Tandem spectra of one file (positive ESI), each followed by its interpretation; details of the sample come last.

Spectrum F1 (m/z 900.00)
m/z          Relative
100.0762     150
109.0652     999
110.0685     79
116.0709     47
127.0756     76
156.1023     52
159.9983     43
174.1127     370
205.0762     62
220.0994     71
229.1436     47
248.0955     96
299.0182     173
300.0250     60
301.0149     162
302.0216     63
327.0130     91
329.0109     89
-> By mass alone: 174.1127 C8H16NO3+, 156.1023 C8H14NO2+, 127.0756 C7H11O2+, 109.0652 C7H9O+, 100.0762 C5H10NO+. Formula: undetermined. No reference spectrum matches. RT 8.1 min.

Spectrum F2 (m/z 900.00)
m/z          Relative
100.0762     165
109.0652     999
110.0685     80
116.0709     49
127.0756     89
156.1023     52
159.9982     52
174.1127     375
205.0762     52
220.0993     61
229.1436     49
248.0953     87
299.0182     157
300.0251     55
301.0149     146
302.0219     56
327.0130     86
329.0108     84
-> By mass alone: 174.1127 C8H16NO3+, 156.1023 C8H14NO2+, 127.0756 C7H11O2+, 109.0652 C7H9O+, 100.0762 C5H10NO+. Formula: undetermined. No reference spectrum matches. RT 8.2 min.

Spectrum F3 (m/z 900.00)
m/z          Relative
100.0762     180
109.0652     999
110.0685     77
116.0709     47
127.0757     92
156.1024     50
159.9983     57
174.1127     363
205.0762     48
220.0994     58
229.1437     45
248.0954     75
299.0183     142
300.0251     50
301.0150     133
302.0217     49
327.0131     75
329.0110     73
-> By mass alone: 174.1127 C8H16NO3+, 127.0757 C7H11O2+, 109.0652 C7H9O+, 100.0762 C5H10NO+. Formula: undetermined. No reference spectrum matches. RT 8.2 min.

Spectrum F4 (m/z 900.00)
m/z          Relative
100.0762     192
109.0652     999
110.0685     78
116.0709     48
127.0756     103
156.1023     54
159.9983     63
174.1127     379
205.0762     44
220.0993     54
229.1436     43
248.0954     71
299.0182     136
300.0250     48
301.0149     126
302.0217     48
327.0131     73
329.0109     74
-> By mass alone: 174.1127 C8H16NO3+, 156.1023 C8H14NO2+, 127.0756 C7H11O2+, 109.0652 C7H9O+, 100.0762 C5H10NO+. Formula: undetermined. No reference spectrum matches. RT 8.2 min.

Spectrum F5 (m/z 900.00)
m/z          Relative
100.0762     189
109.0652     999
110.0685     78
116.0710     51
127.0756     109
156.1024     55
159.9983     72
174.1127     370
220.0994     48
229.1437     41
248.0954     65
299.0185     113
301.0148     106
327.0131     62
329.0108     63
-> By mass alone: 174.1127 C8H16NO3+, 156.1024 C8H14NO2+, 127.0756 C7H11O2+, 116.0710 C5H10NO2+, 109.0652 C7H9O+, 100.0762 C5H10NO+. Formula: undetermined. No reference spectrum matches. RT 8.2 min.

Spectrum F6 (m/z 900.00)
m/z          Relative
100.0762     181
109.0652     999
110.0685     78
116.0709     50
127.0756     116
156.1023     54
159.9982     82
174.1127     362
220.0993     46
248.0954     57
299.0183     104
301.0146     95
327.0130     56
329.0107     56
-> By mass alone: 174.1127 C8H16NO3+, 156.1023 C8H14NO2+, 127.0756 C7H11O2+, 109.0652 C7H9O+, 100.0762 C5H10NO+. Formula: undetermined. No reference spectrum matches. RT 8.2 min.

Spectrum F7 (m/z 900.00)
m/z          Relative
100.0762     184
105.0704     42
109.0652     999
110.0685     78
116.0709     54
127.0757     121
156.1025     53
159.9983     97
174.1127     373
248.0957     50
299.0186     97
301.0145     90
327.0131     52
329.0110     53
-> By mass alone: 174.1127 C8H16NO3+, 156.1025 C8H14NO2+, 127.0757 C7H11O2+, 116.0709 C5H10NO2+, 109.0652 C7H9O+, 100.0762 C5H10NO+. Formula: undetermined. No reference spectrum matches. RT 8.2 min.

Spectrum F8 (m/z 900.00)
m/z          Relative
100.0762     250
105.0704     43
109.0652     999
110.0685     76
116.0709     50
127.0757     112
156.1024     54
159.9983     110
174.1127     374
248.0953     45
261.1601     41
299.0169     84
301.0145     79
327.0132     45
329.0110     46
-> By mass alone: 174.1127 C8H16NO3+, 156.1024 C8H14NO2+, 127.0757 C7H11O2+, 109.0652 C7H9O+, 100.0762 C5H10NO+. Formula: undetermined. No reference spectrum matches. RT 8.2 min.

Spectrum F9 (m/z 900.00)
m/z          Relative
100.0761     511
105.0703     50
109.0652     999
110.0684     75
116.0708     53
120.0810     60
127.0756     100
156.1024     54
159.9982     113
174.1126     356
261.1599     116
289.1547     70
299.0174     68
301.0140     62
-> By mass alone: 174.1126 C8H16NO3+, 156.1024 C8H14NO2+, 127.0756 C7H11O2+, 120.0810 C8H10N+, 116.0708 C5H10NO2+, 109.0652 C7H9O+, 105.0703 C8H9+, 100.0761 C5H10NO+. Formula: undetermined. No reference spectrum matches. RT 8.2 min.

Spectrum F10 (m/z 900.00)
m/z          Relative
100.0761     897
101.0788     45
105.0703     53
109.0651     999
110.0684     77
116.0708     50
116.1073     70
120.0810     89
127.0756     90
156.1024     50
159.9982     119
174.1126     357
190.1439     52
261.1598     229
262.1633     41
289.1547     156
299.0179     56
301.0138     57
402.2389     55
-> By mass alone: 174.1126 C8H16NO3+, 156.1024 C8H14NO2+, 127.0756 C7H11O2+, 120.0810 C8H10N+, 116.1073 C6H14NO+, 109.0651 C7H9O+, 105.0703 C8H9+, 100.0761 C5H10NO+. Formula: undetermined. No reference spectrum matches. RT 8.2 min.

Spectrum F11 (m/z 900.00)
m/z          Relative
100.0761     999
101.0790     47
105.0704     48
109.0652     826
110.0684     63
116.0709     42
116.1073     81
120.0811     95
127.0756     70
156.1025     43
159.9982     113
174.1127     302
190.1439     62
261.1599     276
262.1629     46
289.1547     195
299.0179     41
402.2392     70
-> By mass alone: 174.1127 C8H16NO3+, 127.0756 C7H11O2+, 120.0811 C8H10N+, 116.1073 C6H14NO+, 109.0652 C7H9O+, 100.0761 C5H10NO+. Formula: undetermined. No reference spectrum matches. RT 8.3 min.

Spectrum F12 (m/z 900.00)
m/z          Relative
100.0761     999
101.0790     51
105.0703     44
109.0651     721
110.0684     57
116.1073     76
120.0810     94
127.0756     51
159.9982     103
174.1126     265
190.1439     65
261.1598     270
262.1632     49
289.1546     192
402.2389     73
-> By mass alone: 174.1126 C8H16NO3+, 127.0756 C7H11O2+, 120.0810 C8H10N+, 116.1073 C6H14NO+, 109.0651 C7H9O+, 100.0761 C5H10NO+. Formula: undetermined. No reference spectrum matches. RT 8.3 min.

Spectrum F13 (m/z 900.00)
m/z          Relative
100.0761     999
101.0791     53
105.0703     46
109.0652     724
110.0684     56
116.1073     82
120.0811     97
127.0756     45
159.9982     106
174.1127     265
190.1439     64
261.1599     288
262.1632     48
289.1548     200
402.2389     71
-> By mass alone: 174.1127 C8H16NO3+, 120.0811 C8H10N+, 116.1073 C6H14NO+, 109.0652 C7H9O+, 100.0761 C5H10NO+. Formula: undetermined. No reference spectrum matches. RT 8.3 min.

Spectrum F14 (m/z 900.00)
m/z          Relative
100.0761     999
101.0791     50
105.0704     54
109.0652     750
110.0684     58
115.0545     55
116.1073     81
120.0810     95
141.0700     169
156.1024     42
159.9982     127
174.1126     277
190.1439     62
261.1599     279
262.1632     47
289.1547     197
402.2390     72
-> By mass alone: 174.1126 C8H16NO3+, 141.0700 C11H9+, 120.0810 C8H10N+, 116.1073 C6H14NO+, 115.0545 C9H7+, 109.0652 C7H9O+, 105.0704 C8H9+, 100.0761 C5H10NO+. Formula: undetermined. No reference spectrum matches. RT 8.3 min.

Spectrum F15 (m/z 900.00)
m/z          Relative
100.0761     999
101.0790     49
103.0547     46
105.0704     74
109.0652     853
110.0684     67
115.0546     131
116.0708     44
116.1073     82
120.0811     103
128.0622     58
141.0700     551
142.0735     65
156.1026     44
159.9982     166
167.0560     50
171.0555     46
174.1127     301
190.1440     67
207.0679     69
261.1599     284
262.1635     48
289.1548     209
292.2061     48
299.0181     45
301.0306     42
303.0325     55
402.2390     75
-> By mass alone: 174.1127 C8H16NO3+, 141.0700 C11H9+, 120.0811 C8H10N+, 116.1073 C6H14NO+, 115.0546 C9H7+, 109.0652 C7H9O+, 105.0704 C8H9+, 100.0761 C5H10NO+. Formula: undetermined. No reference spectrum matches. RT 8.3 min.

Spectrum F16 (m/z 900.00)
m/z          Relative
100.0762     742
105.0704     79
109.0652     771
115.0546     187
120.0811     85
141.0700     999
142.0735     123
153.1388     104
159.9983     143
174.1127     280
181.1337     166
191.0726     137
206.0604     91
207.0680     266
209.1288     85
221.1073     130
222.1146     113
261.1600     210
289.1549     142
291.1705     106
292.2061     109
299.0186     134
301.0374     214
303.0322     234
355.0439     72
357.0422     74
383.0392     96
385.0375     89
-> By mass alone: 174.1127 C8H16NO3+, 153.1388 C9H17N2+, 141.0700 C11H9+, 120.0811 C8H10N+, 115.0546 C9H7+, 109.0652 C7H9O+, 105.0704 C8H9+, 100.0762 C5H10NO+. Formula: undetermined. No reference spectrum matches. RT 8.3 min.

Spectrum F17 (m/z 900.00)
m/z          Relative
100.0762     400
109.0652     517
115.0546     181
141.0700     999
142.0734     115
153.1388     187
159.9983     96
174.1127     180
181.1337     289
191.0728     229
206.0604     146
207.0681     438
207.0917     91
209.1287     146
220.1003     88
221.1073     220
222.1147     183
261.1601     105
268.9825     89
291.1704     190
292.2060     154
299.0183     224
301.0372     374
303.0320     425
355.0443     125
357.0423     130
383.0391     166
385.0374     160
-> By mass alone: 174.1127 C8H16NO3+, 153.1388 C9H17N2+, 141.0700 C11H9+, 115.0546 C9H7+, 109.0652 C7H9O+, 100.0762 C5H10NO+. Formula: undetermined. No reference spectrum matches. RT 8.3 min.

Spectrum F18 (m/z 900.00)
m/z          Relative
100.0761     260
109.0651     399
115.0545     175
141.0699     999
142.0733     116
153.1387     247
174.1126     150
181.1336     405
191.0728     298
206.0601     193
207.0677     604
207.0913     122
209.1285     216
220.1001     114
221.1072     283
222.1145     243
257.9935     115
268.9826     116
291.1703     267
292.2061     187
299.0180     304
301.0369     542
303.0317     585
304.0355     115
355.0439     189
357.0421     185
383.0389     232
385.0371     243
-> By mass alone: 174.1126 C8H16NO3+, 153.1387 C9H17N2+, 141.0699 C11H9+, 115.0545 C9H7+, 109.0651 C7H9O+, 100.0761 C5H10NO+. Formula: undetermined. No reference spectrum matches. RT 8.3 min.

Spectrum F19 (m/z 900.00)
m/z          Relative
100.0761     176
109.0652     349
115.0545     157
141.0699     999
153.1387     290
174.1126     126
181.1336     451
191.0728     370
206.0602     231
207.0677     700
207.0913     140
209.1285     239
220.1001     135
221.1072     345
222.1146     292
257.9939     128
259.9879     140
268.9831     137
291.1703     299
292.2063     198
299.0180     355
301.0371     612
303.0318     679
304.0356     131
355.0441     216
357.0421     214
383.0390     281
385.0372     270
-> By mass alone: 174.1126 C8H16NO3+, 153.1387 C9H17N2+, 141.0699 C11H9+, 115.0545 C9H7+, 109.0652 C7H9O+, 100.0761 C5H10NO+. Formula: undetermined. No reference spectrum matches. RT 8.3 min.

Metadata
Instrument: Q Exactive HF
Preparation in this study: Mixture of known natural product standards analysed on a Q Exactive HF with DDA MS/MS or all-ion fragmentation.
Sample: method: all ion fragmentation (AIF), Q Exactive HF; material: mixture of known natural products; run type: standard
Data set: DDA MS/MS and AIF of a mixture of known Natural Products.
